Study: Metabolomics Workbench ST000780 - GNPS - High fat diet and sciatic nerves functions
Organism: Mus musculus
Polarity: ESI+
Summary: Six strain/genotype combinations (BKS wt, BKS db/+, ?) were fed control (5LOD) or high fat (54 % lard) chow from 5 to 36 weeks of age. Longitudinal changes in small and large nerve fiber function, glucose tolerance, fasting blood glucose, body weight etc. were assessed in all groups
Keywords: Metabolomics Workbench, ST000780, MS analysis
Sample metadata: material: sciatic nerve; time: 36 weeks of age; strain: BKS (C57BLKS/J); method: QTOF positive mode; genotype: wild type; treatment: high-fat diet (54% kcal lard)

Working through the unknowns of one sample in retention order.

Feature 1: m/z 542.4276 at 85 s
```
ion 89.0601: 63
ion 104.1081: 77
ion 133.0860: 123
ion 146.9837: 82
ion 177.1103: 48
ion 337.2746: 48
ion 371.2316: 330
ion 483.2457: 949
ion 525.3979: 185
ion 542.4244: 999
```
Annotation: Tentative composition C27H60NO9+. This scan alone may not settle the call.

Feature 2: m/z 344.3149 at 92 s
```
ion 103.0393: 111 = C4H7O3+
ion 119.0859: 999 = C9H11+
ion 207.1017: 68
ion 284.2952: 221 = C18H38NO+ (C2H4O2 lost)
ion 327.0783: 305
ion 327.1967: 190
ion 344.3163: 270 = C20H42NO3+ precursor
```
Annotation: Tentative composition C20H42NO3+.

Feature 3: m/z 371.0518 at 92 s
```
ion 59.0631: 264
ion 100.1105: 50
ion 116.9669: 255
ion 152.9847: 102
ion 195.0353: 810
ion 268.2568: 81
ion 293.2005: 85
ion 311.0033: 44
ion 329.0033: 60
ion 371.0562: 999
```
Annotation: Likely metal adduct ion. This scan alone may not settle the call.

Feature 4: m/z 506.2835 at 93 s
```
ion 105.0713: 44 = C8H9+
ion 365.2698: 999 = C22H37O4+
ion 489.2332: 103
ion 506.2829: 402
```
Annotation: Tentative composition C24H45NO8P+. Class: Glycerophospholipids.

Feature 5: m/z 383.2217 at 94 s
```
ion 59.0629: 42
ion 67.0570: 59
ion 69.0711: 45 = C5H9+
ion 77.0415: 63
ion 79.0581: 215
ion 85.0623: 50
ion 97.0638: 125 = C6H9O+
ion 107.0846: 75 = C8H11+
ion 115.0758: 170 = C6H11O2+
ion 119.0866: 999 = C9H11+
ion 135.0829: 252
ion 149.1327: 66 = C11H17+
ion 249.1498: 567 = C15H21O3+
ion 262.9557: 59
ion 263.1182: 59
ion 338.9906: 100
ion 340.9984: 134
ion 383.2255: 485 = C24H31O4+ precursor
```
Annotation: Tentative composition C24H31O4+. This scan alone may not settle the call.

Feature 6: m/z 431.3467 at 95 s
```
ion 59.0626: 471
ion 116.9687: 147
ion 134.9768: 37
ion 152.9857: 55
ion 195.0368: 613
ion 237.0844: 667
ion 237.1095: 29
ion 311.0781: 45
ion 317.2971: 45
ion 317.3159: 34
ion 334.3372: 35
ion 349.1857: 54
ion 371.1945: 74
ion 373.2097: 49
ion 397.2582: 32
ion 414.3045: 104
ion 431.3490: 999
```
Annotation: Tentative composition C23H47N2O5+. Another ion of the same compound would help confirm this. Some main peaks are unassigned, so the spectrum may be mixed.

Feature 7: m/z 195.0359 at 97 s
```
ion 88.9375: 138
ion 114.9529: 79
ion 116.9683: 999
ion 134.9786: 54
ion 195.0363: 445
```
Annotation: Likely inorganic or metal-containing ion.

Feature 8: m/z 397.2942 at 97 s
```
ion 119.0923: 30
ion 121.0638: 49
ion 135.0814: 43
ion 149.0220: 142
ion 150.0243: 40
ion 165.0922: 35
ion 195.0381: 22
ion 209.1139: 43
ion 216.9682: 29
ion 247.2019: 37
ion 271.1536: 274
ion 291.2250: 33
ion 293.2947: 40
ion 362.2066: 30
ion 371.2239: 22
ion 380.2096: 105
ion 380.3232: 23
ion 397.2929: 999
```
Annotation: Composition C23H41O5+; not identified further. Another ion of the same compound would help confirm this.

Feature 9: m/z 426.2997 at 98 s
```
ion 59.0621: 40
ion 83.0864: 56 = C6H11+
ion 100.1131: 999 = C6H14N+
ion 103.0391: 97 = C4H7O3+
ion 119.0857: 273 = C9H11+
ion 207.1000: 59
ion 327.1949: 170 = C21H27O3+ (C6H13N lost)
ion 367.1923: 200
ion 426.2988: 922 = C27H40NO3+ precursor
```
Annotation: Tentative composition C27H40NO3+.

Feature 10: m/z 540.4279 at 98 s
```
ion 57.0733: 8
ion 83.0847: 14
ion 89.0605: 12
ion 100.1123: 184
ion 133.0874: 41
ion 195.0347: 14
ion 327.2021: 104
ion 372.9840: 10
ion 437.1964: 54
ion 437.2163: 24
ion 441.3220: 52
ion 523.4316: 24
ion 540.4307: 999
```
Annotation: Fragments with one fitting formula: 100.1123 C6H14N+, 89.0605 C4H9O2+, 83.0847 C6H11+.

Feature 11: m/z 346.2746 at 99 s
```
ion 75.0296: 51
ion 116.0630: 55 = C9H8+•
ion 119.0861: 170 = C9H11+
ion 120.0888: 47
ion 121.0928: 40
ion 131.0862: 285 = C10H11+
ion 133.1009: 108 = C10H13+
ion 163.1127: 105 = C11H15O+
ion 193.1237: 132 = C12H17O2+
ion 219.1780: 65
ion 286.2252: 62
ion 286.3119: 56
ion 328.2759: 53
ion 329.0205: 53
ion 329.0761: 233
ion 329.2048: 51
ion 329.2535: 53
ion 346.2765: 999 = C22H36NO2+ precursor
```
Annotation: Tentative composition C22H36NO2+.

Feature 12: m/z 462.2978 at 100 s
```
ion 247.2437: 18 = C18H31+
ion 290.2854: 172 = C20H36N+
ion 308.2955: 160 = C20H38NO+
ion 388.2595: 31 = C20H39NO4P+ (C3H6O2 lost)
ion 444.2861: 165 = C23H43NO5P+ (H2O lost)
ion 462.2987: 999 = C23H45NO6P+ precursor
```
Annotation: Tentatively the lipid LPE O-18:3 (C23H44NO6P, [M+H]+). Another ion of the same compound would help confirm this.

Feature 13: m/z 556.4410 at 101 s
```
ion 89.0609: 57 = C4H9O2+
ion 133.0864: 112 = C6H13O3+
ion 177.1122: 59 = C8H17O4+
ion 327.2006: 21 = C14H31O8+
ion 371.2271: 456 = C16H35O9+
ion 415.2830: 29
ion 539.4135: 83 = C28H59O9+ (NH3 lost)
ion 556.4410: 999 = C28H62NO9+ precursor
```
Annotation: Likely Octaethylene glycol monododecyl ether, CCCCCCCCCCCCOCCOCCOCCOCCOCCOCCOCCOCCO or a close isomer (C28H58O9, [M+NH4]+). Class: Organooxygen compounds.
Chance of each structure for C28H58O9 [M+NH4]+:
Octaethylene glycol monododecyl ether, CCCCCCCCCCCCOCCOCCOCCOCCOCCOCCOCCOCCO (0.71)
none of these (0.29)

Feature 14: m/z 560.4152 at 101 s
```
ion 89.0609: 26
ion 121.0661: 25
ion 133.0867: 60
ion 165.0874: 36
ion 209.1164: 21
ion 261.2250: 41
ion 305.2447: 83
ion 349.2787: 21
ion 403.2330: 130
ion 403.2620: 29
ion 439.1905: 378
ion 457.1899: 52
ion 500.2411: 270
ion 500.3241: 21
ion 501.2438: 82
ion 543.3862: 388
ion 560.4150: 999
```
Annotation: Composition C30H58NO8+; not identified further. This scan alone may not settle the call.

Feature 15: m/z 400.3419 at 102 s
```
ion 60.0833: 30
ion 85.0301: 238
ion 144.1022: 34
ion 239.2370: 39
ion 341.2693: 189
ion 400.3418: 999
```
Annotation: Composition C23H46NO4+; not identified further.

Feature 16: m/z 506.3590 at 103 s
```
ion 83.0881: 9
ion 91.0539: 9 = C7H7+
ion 100.1121: 22 = C6H14N+
ion 104.1073: 71 = C5H14NO+
ion 124.9998: 13 = C2H6O4P+
ion 166.0646: 12 = C12H8N+
ion 167.9791: 21
ion 184.0740: 40 = C5H15NO4P+
ion 195.0407: 8 = C6H12O5P+
ion 240.0827: 21
ion 312.3322: 13
ion 365.2727: 33
ion 365.2955: 10
ion 417.3193: 6
ion 445.2079: 85
ion 448.3564: 8 = C24H51NO4P+ (C2H2O2 lost)
ion 462.2175: 7
ion 506.3599: 999 = C26H53NO6P+ precursor
```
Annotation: Tentative composition C26H53NO6P+. Class: Glycerophospholipids.

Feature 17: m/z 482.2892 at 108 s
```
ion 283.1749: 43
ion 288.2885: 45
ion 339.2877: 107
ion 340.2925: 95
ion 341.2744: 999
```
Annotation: Tentative composition C22H45NO8P+. This scan alone may not settle the call.

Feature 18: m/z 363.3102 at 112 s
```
ion 59.0633: 177
ion 89.0606: 211
ion 120.0831: 74
ion 133.0906: 273
ion 148.1324: 55
ion 195.0305: 236
ion 195.1227: 999 = C8H19O5+
ion 242.9836: 211
ion 251.0522: 107
ion 303.0236: 79
ion 363.3098: 946 = C20H43O5+ precursor
```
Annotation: Likely formula C20H42O5 ([M+H]+, ion C20H43O5+). This scan alone may not settle the call.
Chance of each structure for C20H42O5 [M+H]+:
3,6,9,12-Tetraoxatetracosan-1-ol, CCCCCCCCCCCCOCCOCCOCCOCCO (0.36)
2-[2-[2-[2-(3-methylundecoxy)ethoxy]ethoxy]ethoxy]ethanol, CCCCCCCCC(C)CCOCCOCCOCCOCCO (0.03)
2-[2-[2-[2-(2-methylundecoxy)ethoxy]ethoxy]ethoxy]ethanol, CCCCCCCCCC(C)COCCOCCOCCOCCO (0.03)
none of these (0.58)

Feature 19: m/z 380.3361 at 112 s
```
ion 89.0610: 195
ion 133.0863: 204
ion 151.0973: 43 = C6H15O4+
ion 177.1121: 61
ion 195.1228: 999 = C8H19O5+
ion 363.3101: 642 = C20H43O5+ (NH3 lost)
ion 380.3365: 285 = C20H46NO5+ precursor
```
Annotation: Likely 3,6,9,12-Tetraoxatetracosan-1-ol, CCCCCCCCCCCCOCCOCCOCCOCCO or a close isomer (C20H42O5, [M+NH4]+). Class: Organooxygen compounds.
Chance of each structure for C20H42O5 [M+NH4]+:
3,6,9,12-Tetraoxatetracosan-1-ol, CCCCCCCCCCCCOCCOCCOCCOCCO (0.79)
2-[2-[2-[2-(3-methylundecoxy)ethoxy]ethoxy]ethoxy]ethanol, CCCCCCCCC(C)CCOCCOCCOCCOCCO (0.04)
none of these (0.17)

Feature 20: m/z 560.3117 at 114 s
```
ion 104.1075: 41 = C5H14NO+
ion 133.0786: 9
ion 305.2486: 16 = C20H33O2+
ion 439.1934: 9
ion 478.1901: 13
ion 485.2542: 19
ion 501.2379: 224 = C23H43KO7P+ (C3H9N lost)
ion 502.2854: 24
ion 543.3773: 19
ion 543.3983: 18
ion 558.5701: 13
ion 560.3114: 999 = C26H52KNO7P+ precursor
```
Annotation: Probably LPC 18:1, C26H52NO7P, as [M+K]+.

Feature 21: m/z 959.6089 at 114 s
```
ion 339.2887: 210 = C21H39O3+
ion 462.2957: 145
ion 480.3082: 910
ion 959.6066: 999 = C46H93N2O14P2+ precursor
```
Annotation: Tentative composition C46H93N2O14P2+. Class: Glycerophospholipids.

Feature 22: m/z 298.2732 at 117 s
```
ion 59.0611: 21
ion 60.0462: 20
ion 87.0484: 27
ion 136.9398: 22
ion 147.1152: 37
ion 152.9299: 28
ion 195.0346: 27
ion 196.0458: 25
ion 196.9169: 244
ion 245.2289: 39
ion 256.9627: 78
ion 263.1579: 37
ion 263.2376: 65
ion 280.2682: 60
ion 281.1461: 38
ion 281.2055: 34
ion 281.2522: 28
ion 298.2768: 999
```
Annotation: Composition C18H36NO2+; not identified further.

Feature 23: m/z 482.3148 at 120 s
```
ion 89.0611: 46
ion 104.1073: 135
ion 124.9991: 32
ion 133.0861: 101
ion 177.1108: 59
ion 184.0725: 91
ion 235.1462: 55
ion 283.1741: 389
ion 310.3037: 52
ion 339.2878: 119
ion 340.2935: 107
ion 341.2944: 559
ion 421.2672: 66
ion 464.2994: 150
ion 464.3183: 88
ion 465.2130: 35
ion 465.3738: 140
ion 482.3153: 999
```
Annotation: Fragments with one fitting formula: 104.1073 C5H14NO+, 89.0611 C4H9O2+. Possible markers: 104.1073 (choline).

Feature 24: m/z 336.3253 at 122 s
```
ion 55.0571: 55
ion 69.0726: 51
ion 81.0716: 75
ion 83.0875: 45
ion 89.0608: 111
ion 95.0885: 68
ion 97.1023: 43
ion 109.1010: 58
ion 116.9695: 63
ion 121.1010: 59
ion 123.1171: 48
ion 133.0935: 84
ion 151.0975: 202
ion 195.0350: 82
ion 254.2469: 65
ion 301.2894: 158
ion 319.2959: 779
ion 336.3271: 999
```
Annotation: Tentative composition C22H42NO+.

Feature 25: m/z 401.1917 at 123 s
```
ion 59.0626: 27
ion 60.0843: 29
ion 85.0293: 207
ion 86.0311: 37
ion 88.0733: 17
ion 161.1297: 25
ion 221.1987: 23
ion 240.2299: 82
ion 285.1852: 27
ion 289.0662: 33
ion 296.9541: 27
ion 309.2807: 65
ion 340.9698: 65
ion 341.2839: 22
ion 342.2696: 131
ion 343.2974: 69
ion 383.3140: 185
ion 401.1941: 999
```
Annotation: Fragments with one fitting formula: 85.0293 C4H5O2+.
